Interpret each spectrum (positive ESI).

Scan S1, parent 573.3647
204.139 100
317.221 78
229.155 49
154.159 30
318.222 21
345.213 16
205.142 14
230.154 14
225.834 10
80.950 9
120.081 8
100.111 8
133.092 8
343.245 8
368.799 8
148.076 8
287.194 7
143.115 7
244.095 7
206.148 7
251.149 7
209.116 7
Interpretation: Fragments with one fitting formula: 154.159 C10H20N+, 100.111 C6H14N+. Elutes at 6.1 min.

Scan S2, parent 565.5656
282.278 100 C18H36NO+
310.309 84 C20H40NO+
299.305 29 C18H39N2O+
311.314 20
283.283 16
327.335 15 C20H43N2O+
309.325 14 C20H41N2+
281.293 11 C18H37N2+
328.343 7
565.568 5 C36H73N2O2+ (precursor)
563.375 5
544.374 5
101.073 5 C4H9N2O+
265.827 5
300.307 5
103.915 4
289.770 4
317.261 4
264.972 4
312.320 4
272.992 4
287.039 4
Interpretation: Likely N-[2-(hexadecanoylamino)ethyl]octadecanamide, CCCCCCCCCCCCCCCCCC(=O)NCCNC(=O)CCCCCCCCCCCCCCC or a close isomer (C36H72N2O2, [M+H]+). Estimated probability 0.71. Elutes at 8.6 min.
Chance of each structure for C36H72N2O2 [M+H]+: 71% N-[2-(hexadecanoylamino)ethyl]octadecanamide, CCCCCCCCCCCCCCCCCC(=O)NCCNC(=O)CCCCCCCCCCCCCCC | 29% other

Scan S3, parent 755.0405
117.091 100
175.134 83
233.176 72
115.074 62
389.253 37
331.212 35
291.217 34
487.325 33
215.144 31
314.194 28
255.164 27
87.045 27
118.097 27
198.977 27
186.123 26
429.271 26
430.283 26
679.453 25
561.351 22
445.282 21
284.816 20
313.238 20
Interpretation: Fragments with one fitting formula: 87.045 C4H7O2+. Elutes at 9.1 min.

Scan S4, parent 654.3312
581.241 100 C29H43O8P2+ (C4H11N lost)
637.302 56 C33H51O8P2+ (NH3 lost)
582.246 36
525.179 33 C25H35O8P2+ (C8H19N lost)
638.309 28 C32H50NO8P2+ (CH4 lost)
337.024 16
393.088 13 C15H23O8P2+
583.255 10 C29H45O8P2+ (C4H9N lost)
395.088 9
449.149 9 C19H31O8P2+
239.043 8
244.125 8
469.118 7 C21H27O8P2+ (C12H27N lost)
394.086 7 C14H22NO8P2+
176.067 7
526.177 7 C24H34NO8P2+ (C9H20 lost)
470.156 6 C21H30NO7P2+ (C12H24O lost)
639.303 6
351.232 6
507.427 6
395.137 5 C16H29O7P2+
636.773 5
Interpretation: Ion formula probably C33H54NO8P2+. This spectrum alone may not be enough to confirm it. Estimated probability 0.55. Elutes at 8.5 min.

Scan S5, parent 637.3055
581.243 100 C29H43O8P2+ (C4H8 lost)
525.180 43 C25H35O8P2+ (C8H16 lost)
337.024 40
393.086 39 C15H23O8P2+
582.245 36
637.305 28 C33H51O8P2+ (precursor)
526.182 13
147.118 11 C11H15+
469.117 8 C21H27O8P2+ (C12H24 lost)
239.046 8
394.089 6
583.247 6
338.027 6
295.109 4
Interpretation: Ion formula probably C33H51O8P2+. Estimated probability 0.58. Elutes at 8.4 min.

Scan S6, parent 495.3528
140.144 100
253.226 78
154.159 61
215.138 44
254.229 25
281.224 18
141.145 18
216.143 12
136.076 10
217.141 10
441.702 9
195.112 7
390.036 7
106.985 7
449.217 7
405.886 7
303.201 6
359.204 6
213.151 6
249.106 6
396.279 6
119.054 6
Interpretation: Fragments with one fitting formula: 154.159 C10H20N+, 140.144 C9H18N+. Elutes at 6.1 min.

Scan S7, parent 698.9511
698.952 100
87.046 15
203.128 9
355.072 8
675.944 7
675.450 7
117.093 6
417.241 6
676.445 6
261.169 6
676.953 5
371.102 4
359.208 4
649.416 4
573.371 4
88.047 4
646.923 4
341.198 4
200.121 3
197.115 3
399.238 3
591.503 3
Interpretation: Likely siloxane background ion. A better scan would help confirm this. Estimated probability 0.91. Elutes at 9.1 min.

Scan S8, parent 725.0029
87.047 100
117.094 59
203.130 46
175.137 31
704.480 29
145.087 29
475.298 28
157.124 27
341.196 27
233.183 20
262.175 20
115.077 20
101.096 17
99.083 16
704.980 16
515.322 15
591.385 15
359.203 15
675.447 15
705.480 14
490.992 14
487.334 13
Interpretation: Fragments with one fitting formula: 115.077 C6H11O2+. Elutes at 9.2 min.

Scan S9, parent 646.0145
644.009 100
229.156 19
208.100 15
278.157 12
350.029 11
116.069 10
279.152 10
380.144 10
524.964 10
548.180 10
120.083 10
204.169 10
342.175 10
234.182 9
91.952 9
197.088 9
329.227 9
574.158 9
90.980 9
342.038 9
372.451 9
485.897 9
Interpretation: Fragments with one fitting formula: 116.069 C5H10NO2+. Elutes at 6.3 min.

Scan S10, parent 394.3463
394.346 100 C28H44N+ (precursor)
134.098 27 C9H12N+
322.252 13 C23H32N+ (C5H12 lost)
323.258 7
135.100 4
324.264 2
251.168 2
313.203 1
107.088 1
285.818 1
280.989 1
184.922 1
77.890 1
126.961 1
106.064 1
167.043 1
230.073 1
99.120 1
221.095 1
211.142 1
264.100 1
164.152 1
Interpretation: C28H44N+; most likely C28H43N as [M+H]+. No structure assigned. A better scan would help confirm this. Estimated probability 0.91. Elutes at 9.4 min.
Chance of each structure for C28H43N [M+H]+: 30% DODPA, CC(C)(C)CC(C)(C)c1ccc(Nc2ccc(C(C)(C)CC(C)(C)C)cc2)cc1 | 5% CCC(C)CC(C)(C)c1ccc(Nc2ccc(C(C)(C)CC(C)(C)C)cc2)cc1 | 65% other

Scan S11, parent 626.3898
623.032 100
360.191 75
263.138 57
624.036 38
361.195 26
140.144 18 C9H18N+
239.211 15 C14H27N2O+
267.207 14
126.055 10 C6H8NO2+
229.154 10 C11H21N2O3+
540.006 9
264.144 8
542.008 7
331.949 7
393.975 7
541.009 7
478.989 7
195.113 6 C10H15N2O2+
240.217 5
263.177 5
559.025 5
476.995 5
Interpretation: Ion formula probably C34H52N5O6+. Estimated probability 0.58. Elutes at 6.3 min.

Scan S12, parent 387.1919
175.016 100 C6H8O4P+
331.130 37 C15H24O6P+ (C4H8 lost)
275.067 16 C11H16O6P+ (C8H16 lost)
176.019 11
193.026 10 C6H10O5P+ (C13H22O lost)
231.077 10 C10H16O4P+ (C9H16O2 lost)
227.047 9 C10H12O4P+ (C9H20O2 lost)
332.132 6
147.117 5 C11H15+
181.027 3
276.069 3
Interpretation: Ion formula probably C19H32O6P+. Estimated probability 0.66. Elutes at 6.9 min.
Chance of each structure for C19H31O6P [M+H]+: 18% CC(C)(C)c1ccc(OP2(=O)OCC(CO)(CO)CO2)c(C(C)(C)C)c1 (in silico) | 82% other

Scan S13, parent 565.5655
282.279 100 C18H36NO+
310.311 96 C20H40NO+
299.304 29 C18H39N2O+
281.291 26
283.284 26
309.328 19 C20H41N2+
327.335 18 C20H43N2O+
565.565 16 C36H73N2O2+ (precursor)
328.341 11
311.316 11
284.289 9
521.844 6
310.083 5
453.322 5
258.099 5
309.890 5
183.153 5
184.892 5
109.104 5
364.225 5
206.126 5
226.038 5
Interpretation: Likely N-[2-(hexadecanoylamino)ethyl]octadecanamide, CCCCCCCCCCCCCCCCCC(=O)NCCNC(=O)CCCCCCCCCCCCCCC or a close isomer (C36H72N2O2, [M+H]+). A better scan would help confirm this. Estimated probability 0.73. Elutes at 8.5 min.
Chance of each structure for C36H72N2O2 [M+H]+: 73% N-[2-(hexadecanoylamino)ethyl]octadecanamide, CCCCCCCCCCCCCCCCCC(=O)NCCNC(=O)CCCCCCCCCCCCCCC | 27% other

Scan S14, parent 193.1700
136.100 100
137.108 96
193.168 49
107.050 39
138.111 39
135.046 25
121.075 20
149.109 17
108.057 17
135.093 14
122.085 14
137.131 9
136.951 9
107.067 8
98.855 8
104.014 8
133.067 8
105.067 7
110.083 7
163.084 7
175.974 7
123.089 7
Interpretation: Neutral losses: C4H8 to 137.108. Elutes at 6.3 min.

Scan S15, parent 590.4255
247.205 100 C17H27O+ (*CCOc1ccc(CCCCCCCCC)cc1)
291.230 85 C19H31O2+ (*CCOCCOc1ccc(CCCCCCCCC)cc1)
133.086 45
121.065 44 C8H9O+
165.091 31 C10H13O2+
147.081 22 C10H11O+
89.063 20
149.097 19 C10H13O+
574.391 19 C30H56NO9+ (CH4 lost)
403.228 19
177.112 17
205.165 17
209.118 16 C12H17O3+
447.262 16 C22H39O9+ (*c1ccc(OCCOCCOCCOCCOCCOCCOCCOCCO)cc1)
573.403 15 C31H57O9+ (NH3 lost)
245.200 14
292.245 13
127.152 12
91.054 12 C7H7+ benzyl/tropylium
134.088 12
99.088 11
140.912 11
Interpretation: Likely CCCCCCCCCc1ccc(OCCOCCOCCOCCOCCOCCOCCOCCO)cc1 (C31H56O9, [M+NH4]+). Estimated probability 0.71. Elutes at 7.9 min.
Chance of each structure for C31H56O9 [M+NH4]+: 71% CCCCCCCCCc1ccc(OCCOCCOCCOCCOCCOCCOCCOCCO)cc1 | 29% other

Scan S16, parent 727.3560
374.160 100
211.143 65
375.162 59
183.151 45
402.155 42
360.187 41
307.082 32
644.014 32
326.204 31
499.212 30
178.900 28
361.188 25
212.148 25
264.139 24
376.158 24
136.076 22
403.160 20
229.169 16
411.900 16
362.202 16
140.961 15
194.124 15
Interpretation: No confident match or formula. Elutes at 6.7 min.

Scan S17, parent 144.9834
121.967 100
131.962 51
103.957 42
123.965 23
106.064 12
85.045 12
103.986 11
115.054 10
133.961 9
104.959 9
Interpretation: Likely inorganic or metal-containing ion. Estimated probability 0.80. Elutes at 10.0 min.

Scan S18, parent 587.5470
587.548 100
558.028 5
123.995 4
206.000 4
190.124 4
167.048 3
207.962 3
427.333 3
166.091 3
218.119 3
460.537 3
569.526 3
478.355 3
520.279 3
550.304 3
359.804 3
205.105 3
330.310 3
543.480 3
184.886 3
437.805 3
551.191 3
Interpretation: The ion is C36H72N2NaO2+. Another ion of the same compound would help confirm this. Elutes at 8.6 min.

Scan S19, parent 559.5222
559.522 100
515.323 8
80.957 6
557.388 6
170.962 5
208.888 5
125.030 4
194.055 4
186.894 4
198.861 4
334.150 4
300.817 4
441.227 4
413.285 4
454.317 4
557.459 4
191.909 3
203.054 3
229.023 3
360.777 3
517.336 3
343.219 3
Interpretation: The ion is C34H68N2NaO2+. Another ion of the same compound would help confirm this. Elutes at 9.8 min.

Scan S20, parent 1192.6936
926.495 100
583.321 92
849.520 57
584.328 49
927.501 45
1192.693 34 C60H94N11O14+ (precursor)
455.264 34
850.518 32
342.178 21
267.208 21
344.182 20
585.320 14
239.211 14 C14H27N2O+
555.330 14
851.523 13
472.239 13
454.224 13
909.474 12
473.238 12
928.493 12
345.183 11
343.178 10
Interpretation: Ion formula probably C60H94N11O14+. Estimated probability 0.59. Elutes at 6.4 min.

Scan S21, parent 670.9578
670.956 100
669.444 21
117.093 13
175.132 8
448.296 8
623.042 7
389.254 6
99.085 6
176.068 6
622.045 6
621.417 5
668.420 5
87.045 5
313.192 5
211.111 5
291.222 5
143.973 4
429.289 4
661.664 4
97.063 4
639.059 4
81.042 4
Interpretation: Fragments with one fitting formula: 117.093 C6H13O2+, 87.045 C4H7O2+. Elutes at 8.8 min.

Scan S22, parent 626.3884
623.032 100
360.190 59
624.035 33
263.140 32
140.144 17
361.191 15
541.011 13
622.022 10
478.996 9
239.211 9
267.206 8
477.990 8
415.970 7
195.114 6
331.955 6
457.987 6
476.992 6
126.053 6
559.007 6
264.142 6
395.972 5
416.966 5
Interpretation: Ion formula probably C34H52N5O6+. Much of the strong signal is not assigned to this ion. Elutes at 6.2 min.

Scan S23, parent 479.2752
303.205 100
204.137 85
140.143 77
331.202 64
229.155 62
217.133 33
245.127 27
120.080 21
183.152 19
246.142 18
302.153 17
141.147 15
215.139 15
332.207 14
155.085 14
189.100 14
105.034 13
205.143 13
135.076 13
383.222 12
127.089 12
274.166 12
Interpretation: Fragments with one fitting formula: 140.143 C9H18N+. Elutes at 6.1 min.

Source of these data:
Organism or sample type: Staphylococcus aureus
MS platform: maxis
Study design: Untargeted metabolomics of two growth media, cation-adjusted Mueller-Hinton broth and RPMI, each with or without Staphylococcus aureus. The design compares culture against medium-only controls in each medium.
Preparation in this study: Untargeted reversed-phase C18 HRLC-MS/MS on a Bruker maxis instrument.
Medium: CA-MHB
Project: UCSD U01 iARM Preliminary Metabolomics Untargeted RP-C18
MassIVE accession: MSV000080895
